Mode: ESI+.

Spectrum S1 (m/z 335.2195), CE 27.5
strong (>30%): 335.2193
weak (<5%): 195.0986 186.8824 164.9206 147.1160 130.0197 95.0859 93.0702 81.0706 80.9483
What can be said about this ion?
Ion formula probably C18H32NaO4+.
